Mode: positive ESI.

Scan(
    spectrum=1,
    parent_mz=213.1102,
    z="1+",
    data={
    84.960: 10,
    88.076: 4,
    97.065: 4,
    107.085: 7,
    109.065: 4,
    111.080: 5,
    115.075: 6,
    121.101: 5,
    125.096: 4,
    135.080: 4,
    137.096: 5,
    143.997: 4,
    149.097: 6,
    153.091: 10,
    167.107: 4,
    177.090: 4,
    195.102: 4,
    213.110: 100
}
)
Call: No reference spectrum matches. Formula: undetermined. Losses from the precursor: 2 H2O to 177.090. Low-mass fragments fit 135.080 C9H11O+, 121.101 C9H13+, 115.075 C6H11O2+, 111.080 C7H11O+, 109.065 C7H9O+, 107.085 C8H11+, 97.065 C6H9O+, 88.076 C4H10NO+. Observed at 3.7 min.

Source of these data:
Sample origin: Mus musculus
Acquired on: Q Exactive
Preparation in this study: Microflow LC on a Q Exactive.
Study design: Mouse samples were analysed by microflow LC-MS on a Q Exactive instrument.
Method: microflow LC, Q Exactive
Project: 07192021 samples QE data
